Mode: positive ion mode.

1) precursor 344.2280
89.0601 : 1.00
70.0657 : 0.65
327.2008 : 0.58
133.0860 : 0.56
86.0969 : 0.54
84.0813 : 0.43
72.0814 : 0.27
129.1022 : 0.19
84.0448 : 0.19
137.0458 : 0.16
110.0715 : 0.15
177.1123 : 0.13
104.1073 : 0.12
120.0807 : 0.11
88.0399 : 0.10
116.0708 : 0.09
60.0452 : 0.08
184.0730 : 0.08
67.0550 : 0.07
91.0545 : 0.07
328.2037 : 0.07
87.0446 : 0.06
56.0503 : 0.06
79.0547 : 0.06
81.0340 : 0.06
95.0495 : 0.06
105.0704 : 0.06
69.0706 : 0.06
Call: Ion formula C14H34NO8+; adduct and structure open. A better scan would help confirm this. RT 2.1 min.
Peak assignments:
- 327.2008 C14H31O8+ (NH3 lost)
- 177.1123 C8H17O4+
- 137.0458 C4H9O5+
- 133.0860 C6H13O3+
- 105.0704 C8H9+
- 95.0495 C6H7O+
- 91.0545 C7H7+
- 89.0601 C4H9O2+
- 87.0446 C4H7O2+
- 81.0340 C5H5O+
- 79.0547 C6H7+
- 69.0706 C5H9+
- 67.0550 C5H7+

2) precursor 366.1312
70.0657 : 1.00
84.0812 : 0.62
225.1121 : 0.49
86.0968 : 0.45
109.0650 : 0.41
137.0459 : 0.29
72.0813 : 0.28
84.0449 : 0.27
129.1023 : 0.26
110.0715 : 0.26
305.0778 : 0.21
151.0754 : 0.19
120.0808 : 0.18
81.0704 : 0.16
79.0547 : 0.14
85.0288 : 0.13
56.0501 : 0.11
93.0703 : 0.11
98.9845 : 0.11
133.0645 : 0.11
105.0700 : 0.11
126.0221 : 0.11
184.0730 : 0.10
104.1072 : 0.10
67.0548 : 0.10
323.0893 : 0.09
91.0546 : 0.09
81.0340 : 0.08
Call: Mass differences fit C2H8NO4P to 225.1121. Fragments with one fitting formula: 120.0808 C8H10N+, 110.0715 C5H8N3+, 105.0700 C8H9+, 104.1072 C5H14NO+, 93.0703 C7H9+, 91.0546 C7H7+, 86.0968 C5H12N+, 85.0288 C4H5O2+, 84.0812 C5H10N+, 84.0449 C4H6NO+, 81.0704 C6H9+, 81.0340 C5H5O+, 79.0547 C6H7+, 72.0813 C4H10N+, 70.0657 C4H8N+, 67.0548 C5H7+, 56.0501 C3H6N+. Ranked ion formulas (unconfirmed): C19H21NNaO5+ 0.10. RT 2.1 min.

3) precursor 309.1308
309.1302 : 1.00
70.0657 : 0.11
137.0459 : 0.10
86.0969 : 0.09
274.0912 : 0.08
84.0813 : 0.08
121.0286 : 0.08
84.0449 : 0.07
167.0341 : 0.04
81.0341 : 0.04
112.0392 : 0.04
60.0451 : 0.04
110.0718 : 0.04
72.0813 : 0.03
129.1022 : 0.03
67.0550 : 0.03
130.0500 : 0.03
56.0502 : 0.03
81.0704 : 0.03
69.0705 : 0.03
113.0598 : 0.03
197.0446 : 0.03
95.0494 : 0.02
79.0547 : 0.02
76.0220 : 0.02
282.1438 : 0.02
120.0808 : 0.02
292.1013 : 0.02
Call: Best ion formula, uncertain: C11H21N2O8+. A better scan would help confirm this. RT 2.1 min.
Peak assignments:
- 309.1302 C11H21N2O8+ precursor
- 197.0446 C9H9O5+
- 167.0341 C8H7O4+
- 137.0459 C4H9O5+
- 130.0500 C5H8NO3+
- 129.1022 C6H13N2O+
- 121.0286 C7H5O2+
- 120.0808 C8H10N+
- 113.0598 C6H9O2+
- 112.0392 C5H6NO2+
- 95.0494 C6H7O+
- 86.0969 C5H12N+
- 84.0813 C5H10N+
- 84.0449 C4H6NO+
- 81.0704 C6H9+
- 81.0341 C5H5O+
- 79.0547 C6H7+
- 72.0813 C4H10N+
- 70.0657 C4H8N+
- 69.0705 C5H9+
- 67.0550 C5H7+
- 60.0451 C2H6NO+
- 56.0502 C3H6N+
Candidates, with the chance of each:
- 5-N-Acetyl-2-deoxy-2,3-didehydro-neuraminic acid, CC(=O)NC1C(O)C=C(C(=O)O)OC1C(O)C(O)CO as [M+NH4]+ (6%)
- CC(=O)NC1C(O)CC(O)(C(=O)O)OC1C(O)C(O)CN as [M+H]+ (5%)
- none of these (89%)

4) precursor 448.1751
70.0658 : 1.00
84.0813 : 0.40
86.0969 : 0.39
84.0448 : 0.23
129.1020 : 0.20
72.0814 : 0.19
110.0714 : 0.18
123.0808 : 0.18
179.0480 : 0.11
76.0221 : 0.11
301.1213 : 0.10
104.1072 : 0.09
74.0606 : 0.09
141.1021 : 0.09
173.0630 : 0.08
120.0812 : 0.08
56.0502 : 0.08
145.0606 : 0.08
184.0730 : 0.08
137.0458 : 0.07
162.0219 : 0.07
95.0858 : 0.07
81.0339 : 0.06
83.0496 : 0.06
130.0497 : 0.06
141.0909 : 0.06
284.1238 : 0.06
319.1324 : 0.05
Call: Best ion formula, uncertain: C18H30N3O8S+. RT 2.1 min.
Peak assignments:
- 319.1324 C13H23N2O5S+
- 301.1213 C13H21N2O4S+
- 184.0730 C7H10N3O3+
- 173.0630 C8H13O2S+
- 162.0219 C5H8NO3S+
- 145.0606 C5H9N2O3+
- 141.1021 C7H13N2O+
- 141.0909 C8H13O2+
- 137.0458 C4H9O5+
- 130.0497 C5H8NO3+
- 129.1020 C6H13N2O+
- 123.0808 C8H11O+
- 120.0812 C8H10N+
- 110.0714 C5H8N3+
- 104.1072 C5H14NO+
- 95.0858 C7H11+
- 86.0969 C5H12N+
- 84.0813 C5H10N+
- 84.0448 C4H6NO+
- 83.0496 C5H7O+
- 81.0339 C5H5O+
- 76.0221 C2H6NS+
- 74.0606 C3H8NO+
- 72.0814 C4H10N+
- 70.0658 C4H8N+
- 56.0502 C3H6N+

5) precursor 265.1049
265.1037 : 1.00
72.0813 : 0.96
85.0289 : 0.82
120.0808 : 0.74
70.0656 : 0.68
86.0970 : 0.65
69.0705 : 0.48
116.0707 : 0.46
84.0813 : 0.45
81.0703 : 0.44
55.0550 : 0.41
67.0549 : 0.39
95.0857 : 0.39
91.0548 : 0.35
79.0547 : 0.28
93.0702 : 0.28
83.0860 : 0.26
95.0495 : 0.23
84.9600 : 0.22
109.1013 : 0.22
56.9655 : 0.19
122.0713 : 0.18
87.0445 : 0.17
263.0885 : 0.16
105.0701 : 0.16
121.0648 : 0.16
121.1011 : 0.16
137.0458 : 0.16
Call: Fragments with one fitting formula: 122.0713 C6H8N3+, 121.1011 C9H13+, 120.0808 C8H10N+, 116.0707 C5H10NO2+, 109.1013 C8H13+, 105.0701 C8H9+, 95.0857 C7H11+, 95.0495 C6H7O+, 93.0702 C7H9+, 91.0548 C7H7+, 87.0445 C4H7O2+, 86.0970 C5H12N+, 85.0289 C4H5O2+, 84.0813 C5H10N+, 83.0860 C6H11+, 81.0703 C6H9+, 79.0547 C6H7+, 72.0813 C4H10N+, 70.0656 C4H8N+, 69.0705 C5H9+, 67.0549 C5H7+, 55.0550 C4H7+. Ranked ion formulas (unconfirmed): C10H13N6O3+ 0.09. RT 2.1 min.

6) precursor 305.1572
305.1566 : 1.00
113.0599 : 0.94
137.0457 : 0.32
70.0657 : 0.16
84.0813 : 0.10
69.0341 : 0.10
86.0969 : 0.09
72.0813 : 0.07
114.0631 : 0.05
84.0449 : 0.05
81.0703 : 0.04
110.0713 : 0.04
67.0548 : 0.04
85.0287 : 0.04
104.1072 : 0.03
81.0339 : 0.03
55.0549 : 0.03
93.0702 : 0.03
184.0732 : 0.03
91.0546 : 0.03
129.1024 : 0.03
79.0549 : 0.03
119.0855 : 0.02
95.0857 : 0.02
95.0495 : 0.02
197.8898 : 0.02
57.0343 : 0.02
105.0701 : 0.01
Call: Fragments with one fitting formula: 86.0969 C5H12N+, 84.0813 C5H10N+, 84.0449 C4H6NO+, 72.0813 C4H10N+, 70.0657 C4H8N+, 69.0341 C4H5O+. RT 2.1 min.

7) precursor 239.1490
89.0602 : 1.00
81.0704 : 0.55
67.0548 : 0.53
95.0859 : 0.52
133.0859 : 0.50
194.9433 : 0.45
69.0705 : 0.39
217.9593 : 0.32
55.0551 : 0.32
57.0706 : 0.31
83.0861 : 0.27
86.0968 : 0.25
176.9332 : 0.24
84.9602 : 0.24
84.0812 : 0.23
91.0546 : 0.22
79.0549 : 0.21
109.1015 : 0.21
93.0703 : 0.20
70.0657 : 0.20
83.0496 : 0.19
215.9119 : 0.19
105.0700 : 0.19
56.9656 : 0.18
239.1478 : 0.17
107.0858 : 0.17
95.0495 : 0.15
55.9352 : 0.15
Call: Fragments with one fitting formula: 89.0602 C4H9O2+, 86.0968 C5H12N+, 84.0812 C5H10N+, 79.0549 C6H7+, 70.0657 C4H8N+, 69.0705 C5H9+, 67.0548 C5H7+, 57.0706 C4H9+, 55.0551 C4H7+. RT 2.1 min.

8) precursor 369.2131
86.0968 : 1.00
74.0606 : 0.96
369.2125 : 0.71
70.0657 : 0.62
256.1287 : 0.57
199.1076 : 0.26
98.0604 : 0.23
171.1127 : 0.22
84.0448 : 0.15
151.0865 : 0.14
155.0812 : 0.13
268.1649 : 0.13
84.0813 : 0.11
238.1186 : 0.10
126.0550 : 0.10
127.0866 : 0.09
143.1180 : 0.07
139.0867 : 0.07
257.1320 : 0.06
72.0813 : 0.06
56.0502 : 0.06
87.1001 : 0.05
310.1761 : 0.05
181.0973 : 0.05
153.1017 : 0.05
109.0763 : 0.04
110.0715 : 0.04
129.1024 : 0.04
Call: Best ion formula, uncertain: C17H29N4O5+. RT 2.1 min.
Peak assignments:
- 369.2125 C17H29N4O5+ precursor
- 310.1761 C15H24N3O4+ (C2H5NO lost)
- 268.1649 C13H22N3O3+
- 256.1287 C11H18N3O4+
- 238.1186 C11H16N3O3+
- 199.1076 C9H15N2O3+
- 181.0973 C9H13N2O2+
- 171.1127 C8H15N2O2+
- 155.0812 C7H11N2O2+
- 153.1017 C8H13N2O+
- 151.0865 C8H11N2O+
- 143.1180 C7H15N2O+
- 139.0867 C7H11N2O+
- 129.1024 C6H13N2O+
- 127.0866 C6H11N2O+
- 126.0550 C6H8NO2+
- 110.0715 C5H8N3+
- 109.0763 C6H9N2+
- 98.0604 C5H8NO+
- 86.0968 C5H12N+
- 84.0813 C5H10N+
- 84.0448 C4H6NO+
- 74.0606 C3H8NO+
- 72.0813 C4H10N+
- 70.0657 C4H8N+
- 56.0502 C3H6N+

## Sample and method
Source: Mus musculus
MS platform: Q Exactive
Latitude and longitude as deposited: 35.19 N, 97.44 W
Material: heart slices
Extract: methanol-water (1:1)
Method: C8 column, positive mode, Q Exactive
Dataset: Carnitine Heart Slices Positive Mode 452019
